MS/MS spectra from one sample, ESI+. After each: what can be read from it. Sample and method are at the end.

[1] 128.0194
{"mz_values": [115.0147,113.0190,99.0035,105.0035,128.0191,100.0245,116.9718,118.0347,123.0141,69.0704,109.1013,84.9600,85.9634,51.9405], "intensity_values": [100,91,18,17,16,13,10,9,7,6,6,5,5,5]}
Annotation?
Precursor loses CO to 100.0245. tR 1479 s.

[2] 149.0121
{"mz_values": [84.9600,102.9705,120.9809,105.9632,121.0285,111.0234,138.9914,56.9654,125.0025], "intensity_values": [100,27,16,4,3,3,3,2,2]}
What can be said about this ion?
Likely calcium adduct ion: CaC3H9O4+. Estimated probability 0.72. tR 1473 s.

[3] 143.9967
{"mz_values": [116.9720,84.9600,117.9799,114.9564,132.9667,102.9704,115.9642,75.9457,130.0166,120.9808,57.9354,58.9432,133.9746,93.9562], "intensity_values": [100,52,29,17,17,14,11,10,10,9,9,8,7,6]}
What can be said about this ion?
Reads as inorganic or metal-containing ion. Estimated probability 0.80. tR 1481 s.

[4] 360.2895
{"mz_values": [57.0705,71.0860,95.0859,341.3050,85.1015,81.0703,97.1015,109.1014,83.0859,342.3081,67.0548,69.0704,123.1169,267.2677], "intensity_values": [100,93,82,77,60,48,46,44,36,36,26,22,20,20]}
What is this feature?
Tentative composition C23H38NO2+. Estimated probability 0.54. tR 1472 s.
Peak formulas, by exact mass: 57.0705: C4H9+; 67.0548: C5H7+; 69.0704: C5H9+; 71.0860: C5H11+; 81.0703: C6H9+; 83.0859: C6H11+; 85.1015: C6H13+; 95.0859: C7H11+; 97.1015: C7H13+; 109.1014: C8H13+; 123.1169: C9H15+; 267.2677: C18H35O+ loss of C5H3NO

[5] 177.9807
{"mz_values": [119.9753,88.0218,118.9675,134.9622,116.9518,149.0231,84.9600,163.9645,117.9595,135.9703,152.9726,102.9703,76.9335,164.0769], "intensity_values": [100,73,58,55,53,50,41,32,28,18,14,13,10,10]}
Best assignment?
Reads as inorganic or metal-containing ion. Estimated probability 0.80. tR 1483 s.

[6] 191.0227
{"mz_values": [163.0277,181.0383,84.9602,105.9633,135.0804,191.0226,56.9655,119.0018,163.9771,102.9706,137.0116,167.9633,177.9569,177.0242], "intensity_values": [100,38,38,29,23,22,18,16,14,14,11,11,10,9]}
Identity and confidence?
Likely calcium adduct ion: CaC5H11O5+. Estimated probability 0.67. tR 1478 s.

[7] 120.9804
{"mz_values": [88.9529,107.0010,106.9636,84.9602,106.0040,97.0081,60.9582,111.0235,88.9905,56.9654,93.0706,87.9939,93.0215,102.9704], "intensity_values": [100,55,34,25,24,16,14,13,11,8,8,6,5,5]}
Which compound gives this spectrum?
Precursor loses 2 H2O to 84.9602. tR 1477 s.

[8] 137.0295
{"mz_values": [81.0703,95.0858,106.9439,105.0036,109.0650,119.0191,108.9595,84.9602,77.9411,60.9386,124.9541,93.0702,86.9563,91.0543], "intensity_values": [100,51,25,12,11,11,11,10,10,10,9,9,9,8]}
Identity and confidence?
Precursor loses H2O to 119.0191, CH4O to 105.0036. Low-mass fragments fit 91.0543 C7H7+. tR 1474 s.

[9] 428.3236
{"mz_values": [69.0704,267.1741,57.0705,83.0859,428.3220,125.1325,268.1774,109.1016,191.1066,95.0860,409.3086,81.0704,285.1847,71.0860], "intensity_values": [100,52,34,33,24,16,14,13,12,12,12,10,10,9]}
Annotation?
Composition C28H43O3+; not identified further. The selected precursor is its M+1 isotope peak. Estimated probability 0.92. tR 1485 s.

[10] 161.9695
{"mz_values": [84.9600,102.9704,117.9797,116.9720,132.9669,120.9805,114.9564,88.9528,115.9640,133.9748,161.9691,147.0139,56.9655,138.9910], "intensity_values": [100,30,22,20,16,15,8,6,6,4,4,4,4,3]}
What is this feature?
Reads as inorganic or metal-containing ion. Estimated probability 0.80. tR 1472 s.

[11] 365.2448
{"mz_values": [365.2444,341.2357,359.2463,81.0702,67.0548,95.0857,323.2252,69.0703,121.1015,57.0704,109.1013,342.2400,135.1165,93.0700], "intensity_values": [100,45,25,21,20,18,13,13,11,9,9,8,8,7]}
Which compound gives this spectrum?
Composition C23H34NaO2+; not identified further. Another ion of the same compound would help confirm this. Estimated probability 0.96. tR 1473 s.
Peak formulas, by exact mass: 57.0704: C4H9+; 67.0548: C5H7+; 69.0703: C5H9+; 81.0702: C6H9+; 93.0700: C7H9+; 95.0857: C7H11+; 109.1013: C8H13+; 121.1015: C9H13+; 135.1165: C10H15+; 365.2444: C23H34NaO2+ precursor

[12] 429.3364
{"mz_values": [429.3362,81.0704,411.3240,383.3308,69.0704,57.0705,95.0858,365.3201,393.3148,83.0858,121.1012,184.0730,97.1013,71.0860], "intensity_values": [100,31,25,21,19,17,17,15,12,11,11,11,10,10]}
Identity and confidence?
Precursor loses CH2O2 to 383.3308, CH2O2 + H2O to 365.3201. Low-mass fragments fit 121.1012 C9H13+, 97.1013 C7H13+, 95.0858 C7H11+, 83.0858 C6H11+, 81.0704 C6H9+, 71.0860 C5H11+, 69.0704 C5H9+, 57.0705 C4H9+. tR 1478 s.

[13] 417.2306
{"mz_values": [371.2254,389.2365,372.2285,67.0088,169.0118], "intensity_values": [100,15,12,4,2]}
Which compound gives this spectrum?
Precursor loses CO to 389.2365, CH2O2 to 371.2254. Tentative formulas, best first: C21H37O6S+ (score 0.36, explains 48%). tR 1473 s.

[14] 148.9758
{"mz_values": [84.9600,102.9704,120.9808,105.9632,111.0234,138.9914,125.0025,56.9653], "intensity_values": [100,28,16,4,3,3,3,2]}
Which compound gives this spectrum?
Precursor loses CO to 120.9808, CH2O2 to 102.9704, CH2O2 + H2O to 84.9600. tR 1483 s.

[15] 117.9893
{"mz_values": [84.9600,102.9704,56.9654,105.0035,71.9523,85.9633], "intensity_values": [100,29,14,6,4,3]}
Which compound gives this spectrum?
Reads as inorganic or metal-containing ion. Estimated probability 0.80. tR 1480 s.

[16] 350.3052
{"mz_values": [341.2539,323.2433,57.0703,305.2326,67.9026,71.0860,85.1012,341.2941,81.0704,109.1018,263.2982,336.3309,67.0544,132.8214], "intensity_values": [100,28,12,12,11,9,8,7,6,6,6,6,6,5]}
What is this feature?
Tentative composition C22H40NO2+. Much of the strong signal is not assigned to this ion. tR 1471 s.

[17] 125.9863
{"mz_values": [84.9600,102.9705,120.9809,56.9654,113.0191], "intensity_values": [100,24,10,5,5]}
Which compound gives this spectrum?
Likely calcium adduct ion: CaC3H4NO2+. Estimated probability 0.65. tR 1477 s.

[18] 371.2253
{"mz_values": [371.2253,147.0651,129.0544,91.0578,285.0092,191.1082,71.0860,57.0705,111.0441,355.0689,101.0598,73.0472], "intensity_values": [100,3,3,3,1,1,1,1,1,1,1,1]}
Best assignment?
Likely magnesium adduct ion: MgC16H36O6Na+. Estimated probability 0.95. tR 1473 s.

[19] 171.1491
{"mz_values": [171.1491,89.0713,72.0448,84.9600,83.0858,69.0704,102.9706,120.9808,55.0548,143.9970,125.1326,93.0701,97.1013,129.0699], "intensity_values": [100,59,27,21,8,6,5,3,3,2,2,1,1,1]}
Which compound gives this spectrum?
[M+H]+ of C9H18N2O; best candidate, uncertain: 3-Cyclohexyl-1,1-dimethylurea, CN(C)C(=O)NC1CCCCC1. Estimated probability 0.62. tR 1476 s.
Peak formulas, by exact mass: 55.0548: C4H7+ loss of C5H12N2O; 69.0704: C5H9+ loss of C4H10N2O; 72.0448: C3H6NO+ loss of C6H13N; 83.0858: C6H11+ loss of C3H8N2O; 89.0713: C3H9N2O+ loss of C6H10; 171.1491: C9H19N2O+ precursor
Structure candidates for C9H18N2O [M+H]+, most likely first: 3-Cyclohexyl-1,1-dimethylurea, CN(C)C(=O)NC1CCCCC1 (0.62); something else (0.38)

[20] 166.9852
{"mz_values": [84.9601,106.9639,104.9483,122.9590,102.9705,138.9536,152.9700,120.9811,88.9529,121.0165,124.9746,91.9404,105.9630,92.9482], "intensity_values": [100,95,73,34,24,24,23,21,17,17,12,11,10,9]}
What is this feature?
Reads as inorganic or metal-containing ion. Estimated probability 0.80. tR 1484 s.

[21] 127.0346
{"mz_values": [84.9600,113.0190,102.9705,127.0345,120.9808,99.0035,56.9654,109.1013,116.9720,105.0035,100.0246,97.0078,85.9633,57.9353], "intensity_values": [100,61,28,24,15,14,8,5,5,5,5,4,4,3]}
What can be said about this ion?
Precursor loses C2H4 to 99.0035. tR 1477 s.

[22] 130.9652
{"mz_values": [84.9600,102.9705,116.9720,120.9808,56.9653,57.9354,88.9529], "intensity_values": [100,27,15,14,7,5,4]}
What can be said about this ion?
Reads as inorganic or metal-containing ion. Estimated probability 0.80. tR 1481 s.

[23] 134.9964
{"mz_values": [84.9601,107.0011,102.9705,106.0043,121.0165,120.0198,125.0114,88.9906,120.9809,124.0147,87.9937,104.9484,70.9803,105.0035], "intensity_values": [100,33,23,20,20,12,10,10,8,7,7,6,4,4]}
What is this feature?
Likely calcium adduct ion: CaC2H7O4+. Estimated probability 0.91. tR 1485 s.

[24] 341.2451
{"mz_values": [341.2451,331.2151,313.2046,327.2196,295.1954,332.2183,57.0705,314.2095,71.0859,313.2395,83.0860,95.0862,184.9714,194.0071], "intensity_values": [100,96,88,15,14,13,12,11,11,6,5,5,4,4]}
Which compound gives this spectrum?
Composition C21H34NaO2+; not identified further. Another ion of the same compound would help confirm this. Much of the strong signal is not assigned to this ion. tR 1483 s.

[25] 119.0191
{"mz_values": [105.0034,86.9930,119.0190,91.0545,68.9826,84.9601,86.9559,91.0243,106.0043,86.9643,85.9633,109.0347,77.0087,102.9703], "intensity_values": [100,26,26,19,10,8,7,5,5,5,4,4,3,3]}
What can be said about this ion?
Likely magnesium adduct ion: MgC2H7O4+. Estimated probability 0.97. tR 1471 s.

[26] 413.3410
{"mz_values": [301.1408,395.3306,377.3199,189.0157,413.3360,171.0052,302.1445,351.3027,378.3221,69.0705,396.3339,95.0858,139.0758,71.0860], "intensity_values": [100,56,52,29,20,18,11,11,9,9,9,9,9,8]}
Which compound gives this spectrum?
Tentative composition C28H45O2+. A better scan would help confirm this. tR 1474 s.

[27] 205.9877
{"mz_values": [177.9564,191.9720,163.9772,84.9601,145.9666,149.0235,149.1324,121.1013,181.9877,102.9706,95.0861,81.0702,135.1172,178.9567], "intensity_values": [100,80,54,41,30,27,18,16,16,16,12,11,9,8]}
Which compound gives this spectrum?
Reads as inorganic or metal-containing ion. Estimated probability 0.80. tR 1478 s.

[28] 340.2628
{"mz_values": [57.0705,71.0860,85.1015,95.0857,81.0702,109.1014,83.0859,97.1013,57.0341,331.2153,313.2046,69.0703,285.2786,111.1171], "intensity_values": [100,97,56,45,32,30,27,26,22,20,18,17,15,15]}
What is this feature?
Tentative formulas, best first: C23H34NO+ (score 0.78, explains 81%). Top candidate: [M+H]+ of C23H33NO. Assuming C23H34NO+: peaks explained: 111.1171 C8H15+, 109.1014 C8H13+, 97.1013 C7H13+, 95.0857 C7H11+, 85.1015 C6H13+, 83.0859 C6H11+, 81.0702 C6H9+, 71.0860 C5H11+, 69.0703 C5H9+, 57.0705 C4H9+, 57.0341 C3H5O+. tR 1471 s.

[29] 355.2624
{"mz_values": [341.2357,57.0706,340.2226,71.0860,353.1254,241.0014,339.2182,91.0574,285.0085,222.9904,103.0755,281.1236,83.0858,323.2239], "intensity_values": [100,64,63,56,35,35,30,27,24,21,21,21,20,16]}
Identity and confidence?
Tentative composition C24H35O2+. The call may need more than this one scan. tR 1472 s.

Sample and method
Sample origin: Pavona decussata
Acquired on: ThermoTM Q-ExactiveTM mass spectrometer
Preparation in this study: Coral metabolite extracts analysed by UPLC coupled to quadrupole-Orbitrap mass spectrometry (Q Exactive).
Run details: material: coral
Dataset: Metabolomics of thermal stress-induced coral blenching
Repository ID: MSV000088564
